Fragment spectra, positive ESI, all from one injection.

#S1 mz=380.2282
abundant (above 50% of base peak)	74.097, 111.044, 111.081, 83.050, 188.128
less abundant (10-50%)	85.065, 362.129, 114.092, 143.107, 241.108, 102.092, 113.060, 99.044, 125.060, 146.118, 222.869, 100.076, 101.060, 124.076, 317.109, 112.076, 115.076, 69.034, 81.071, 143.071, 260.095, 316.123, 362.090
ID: Fragments with one fitting formula: 111.081 C7H11O+, 111.044 C6H7O2+, 85.065 C5H9O+, 83.050 C5H7O+, 74.097 C4H12N+. Ranked ion formulas (unconfirmed): C17H34NO8+ 0.47. Elutes at 102 s.

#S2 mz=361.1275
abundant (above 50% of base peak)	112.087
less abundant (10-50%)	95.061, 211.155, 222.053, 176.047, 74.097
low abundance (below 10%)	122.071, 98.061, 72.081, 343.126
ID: Fragments with one fitting formula: 112.087 C5H10N3+, 98.061 C5H8NO+, 95.061 C5H7N2+, 74.097 C4H12N+, 72.081 C4H10N+. Elutes at 100 s.

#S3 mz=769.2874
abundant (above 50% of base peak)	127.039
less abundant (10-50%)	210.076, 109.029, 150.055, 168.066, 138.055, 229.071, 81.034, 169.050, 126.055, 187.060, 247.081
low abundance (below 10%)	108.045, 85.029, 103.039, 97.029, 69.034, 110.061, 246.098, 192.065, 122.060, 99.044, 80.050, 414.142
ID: Fragments with one fitting formula: 168.066 C8H10NO3+, 138.055 C7H8NO2+, 127.039 C6H7O3+, 109.029 C6H5O2+, 81.034 C5H5O+. Elutes at 145 s.

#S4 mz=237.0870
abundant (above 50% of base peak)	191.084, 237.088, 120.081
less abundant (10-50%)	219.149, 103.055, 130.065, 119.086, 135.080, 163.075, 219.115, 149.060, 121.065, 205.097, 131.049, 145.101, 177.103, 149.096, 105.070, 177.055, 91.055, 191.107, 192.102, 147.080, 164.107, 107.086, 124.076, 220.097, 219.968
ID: Likely formula C11H12N2O4 ([M+H]+, ion C11H13N2O4+). Confidence 0.90. Elutes at 143 s.
Ranked candidates for C11H12N2O4 [M+H]+: N=C(NC(Cc1ccccc1)C(=O)O)C(=O)O (in silico) 0.06; NC(=O)C(=O)NC(Cc1ccccc1)C(=O)O (in silico) 0.05; something else 0.89

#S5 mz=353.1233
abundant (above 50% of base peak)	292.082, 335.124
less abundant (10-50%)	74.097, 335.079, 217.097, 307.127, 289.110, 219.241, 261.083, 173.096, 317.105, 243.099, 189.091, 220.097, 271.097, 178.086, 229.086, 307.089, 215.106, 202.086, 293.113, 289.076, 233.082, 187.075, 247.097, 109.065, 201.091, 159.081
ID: Fragments with one fitting formula: 173.096 C12H13O+, 159.081 C11H11O+, 109.065 C7H9O+, 74.097 C4H12N+. Elutes at 141 s.

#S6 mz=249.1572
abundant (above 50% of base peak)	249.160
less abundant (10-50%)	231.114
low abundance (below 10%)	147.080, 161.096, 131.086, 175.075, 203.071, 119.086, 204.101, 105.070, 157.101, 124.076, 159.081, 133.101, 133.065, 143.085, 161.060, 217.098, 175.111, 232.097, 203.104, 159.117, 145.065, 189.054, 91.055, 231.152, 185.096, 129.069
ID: Fragments with one fitting formula: 124.076 C7H10NO+. Elutes at 135 s.

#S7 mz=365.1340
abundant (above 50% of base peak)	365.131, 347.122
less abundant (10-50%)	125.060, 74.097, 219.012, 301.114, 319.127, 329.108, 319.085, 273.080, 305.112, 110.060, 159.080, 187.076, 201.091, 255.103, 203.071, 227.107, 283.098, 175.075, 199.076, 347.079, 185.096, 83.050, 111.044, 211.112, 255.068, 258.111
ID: Probably not a sample metabolite as such: calcium adduct ion, CaC17H27NO3S+. Confidence 0.53. Elutes at 107 s.

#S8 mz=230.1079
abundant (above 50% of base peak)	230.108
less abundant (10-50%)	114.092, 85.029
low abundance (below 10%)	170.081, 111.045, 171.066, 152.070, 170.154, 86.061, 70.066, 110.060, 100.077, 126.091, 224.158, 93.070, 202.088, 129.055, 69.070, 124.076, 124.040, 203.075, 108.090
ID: Fragments with one fitting formula: 86.061 C4H8NO+, 69.070 C5H9+. Elutes at 115 s.

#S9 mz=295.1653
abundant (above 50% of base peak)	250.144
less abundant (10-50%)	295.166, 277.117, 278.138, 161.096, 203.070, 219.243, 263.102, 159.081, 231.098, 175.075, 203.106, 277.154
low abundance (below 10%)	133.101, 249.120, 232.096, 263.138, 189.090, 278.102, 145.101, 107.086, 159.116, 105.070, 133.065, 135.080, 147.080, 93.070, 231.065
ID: Losses from the precursor: CH3NO to 250.144. Fragments with one fitting formula: 133.065 C9H9O+, 107.086 C8H11+, 105.070 C8H9+, 93.070 C7H9+. Ranked ion formulas (unconfirmed): C15H23N2O4+ 0.68. The first would be C15H22N2O4 as [M+H]+. Elutes at 150 s.

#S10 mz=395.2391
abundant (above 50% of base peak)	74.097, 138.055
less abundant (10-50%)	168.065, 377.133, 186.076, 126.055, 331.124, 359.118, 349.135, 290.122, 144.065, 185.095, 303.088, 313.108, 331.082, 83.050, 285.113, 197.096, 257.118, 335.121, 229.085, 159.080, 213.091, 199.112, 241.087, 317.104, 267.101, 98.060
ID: Fragments with one fitting formula: 98.060 C5H8NO+, 83.050 C5H7O+, 74.097 C4H12N+. Elutes at 140 s.

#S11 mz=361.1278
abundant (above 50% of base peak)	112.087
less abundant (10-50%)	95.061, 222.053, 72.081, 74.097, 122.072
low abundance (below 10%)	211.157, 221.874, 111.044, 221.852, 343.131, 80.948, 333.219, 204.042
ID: Fragments with one fitting formula: 122.072 C6H8N3+, 112.087 C5H10N3+, 95.061 C5H7N2+, 74.097 C4H12N+, 72.081 C4H10N+. Elutes at 71 s.

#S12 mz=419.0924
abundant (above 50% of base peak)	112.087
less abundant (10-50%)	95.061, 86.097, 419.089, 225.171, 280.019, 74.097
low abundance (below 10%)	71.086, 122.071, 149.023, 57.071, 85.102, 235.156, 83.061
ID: Fragments with one fitting formula: 122.071 C6H8N3+, 112.087 C5H10N3+, 95.061 C5H7N2+, 86.097 C5H12N+, 71.086 C5H11+. Elutes at 113 s.

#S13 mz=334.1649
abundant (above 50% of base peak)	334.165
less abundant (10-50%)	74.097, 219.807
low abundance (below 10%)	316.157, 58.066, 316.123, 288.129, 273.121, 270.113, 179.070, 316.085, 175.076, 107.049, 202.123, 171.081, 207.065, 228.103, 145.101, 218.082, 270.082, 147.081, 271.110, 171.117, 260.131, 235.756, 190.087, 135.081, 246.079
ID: Losses from the precursor: C5H8O4 to 202.123. Likely formula C18H23NO5 ([M+H]+, ion C18H24NO5+). Confidence 0.72. Elutes at 128 s.

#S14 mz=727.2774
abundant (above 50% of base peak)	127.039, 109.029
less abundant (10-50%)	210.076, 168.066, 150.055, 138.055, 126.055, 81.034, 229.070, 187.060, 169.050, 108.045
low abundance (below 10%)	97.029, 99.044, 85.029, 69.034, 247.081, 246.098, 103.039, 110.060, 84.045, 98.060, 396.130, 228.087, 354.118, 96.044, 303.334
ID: Fragments with one fitting formula: 168.066 C8H10NO3+, 150.055 C8H8NO2+, 138.055 C7H8NO2+, 127.039 C6H7O3+, 109.029 C6H5O2+. Elutes at 140 s.

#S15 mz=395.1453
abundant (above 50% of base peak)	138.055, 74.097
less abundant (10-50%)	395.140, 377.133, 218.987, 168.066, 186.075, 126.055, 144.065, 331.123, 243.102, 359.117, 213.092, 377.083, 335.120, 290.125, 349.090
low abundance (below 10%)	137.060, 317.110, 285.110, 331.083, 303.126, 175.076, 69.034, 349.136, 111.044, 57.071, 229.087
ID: Fragment formulas: 168.066 C8H10NO3+, 138.055 C7H8NO2+, 74.097 C4H12N+. Best ion formula, uncertain: C18H23N2O8+. Confidence 0.54. Elutes at 138 s.
Ranked candidates for C18H22N2O8 [M+H]+: COC(=O)C1(OC2OC(CO)C(O)C(O)C2NC(C)=O)C=Nc2ccccc21 0.14; CC(=O)NC1C(OCCN2C(=O)c3ccccc3C2=O)OC(CO)C(O)C1O 0.09; something else 0.77

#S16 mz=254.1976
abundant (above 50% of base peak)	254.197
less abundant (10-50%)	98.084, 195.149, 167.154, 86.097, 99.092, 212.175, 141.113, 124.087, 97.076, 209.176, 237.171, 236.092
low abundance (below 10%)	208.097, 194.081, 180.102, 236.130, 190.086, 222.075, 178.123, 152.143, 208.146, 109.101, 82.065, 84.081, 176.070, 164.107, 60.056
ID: Losses from the precursor: NH3 to 237.171, CH3NO to 209.176. Best ion formula, uncertain: C12H24N5O+. Confidence 0.59. Elutes at 159 s.

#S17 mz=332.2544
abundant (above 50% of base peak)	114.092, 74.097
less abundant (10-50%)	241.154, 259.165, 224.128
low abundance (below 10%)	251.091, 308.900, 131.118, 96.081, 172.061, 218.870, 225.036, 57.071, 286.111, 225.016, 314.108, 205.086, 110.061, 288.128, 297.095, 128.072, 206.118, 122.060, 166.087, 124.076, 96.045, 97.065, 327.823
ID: Best ion formula, uncertain: C16H34N3O4+. Confidence 0.57. Elutes at 133 s.

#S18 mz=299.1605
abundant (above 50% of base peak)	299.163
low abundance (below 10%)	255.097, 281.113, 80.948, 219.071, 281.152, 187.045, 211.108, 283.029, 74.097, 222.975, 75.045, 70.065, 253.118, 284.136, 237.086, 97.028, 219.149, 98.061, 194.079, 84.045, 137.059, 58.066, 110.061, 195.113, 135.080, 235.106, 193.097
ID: Losses from the precursor: H2O to 281.152. Fragments with one fitting formula: 98.061 C5H8NO+, 97.028 C5H5O2+, 75.045 C3H7O2+, 74.097 C4H12N+, 70.065 C4H8N+. Elutes at 56 s.

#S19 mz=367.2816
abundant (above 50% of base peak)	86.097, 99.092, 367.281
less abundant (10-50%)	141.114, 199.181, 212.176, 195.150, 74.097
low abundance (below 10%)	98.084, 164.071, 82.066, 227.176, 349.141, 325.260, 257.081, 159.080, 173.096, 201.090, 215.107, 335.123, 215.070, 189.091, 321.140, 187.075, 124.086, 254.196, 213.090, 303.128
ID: Fragments with one fitting formula: 141.114 C6H13N4+, 99.092 C5H11N2+, 86.097 C5H12N+, 82.066 C5H8N+, 74.097 C4H12N+. Ranked ion formulas (unconfirmed): C18H35N6O2+ 0.15. Elutes at 157 s.

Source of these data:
Source given for the study: environmental samples
Mass spectrometer: Q Exactive
Preparation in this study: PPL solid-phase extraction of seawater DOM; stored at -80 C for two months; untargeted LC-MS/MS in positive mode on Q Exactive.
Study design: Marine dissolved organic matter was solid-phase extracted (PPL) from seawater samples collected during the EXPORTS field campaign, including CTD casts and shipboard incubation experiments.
Sample metadata: method: LC-MS/MS positive mode, Q Exactive; setting: shipboard incubation experiment; material: seawater dissolved organic matter (PPL extract)
Title: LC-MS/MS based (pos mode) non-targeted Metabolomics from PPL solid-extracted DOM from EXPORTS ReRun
Tags: dom, EXPORTS, Marine Metabolomics
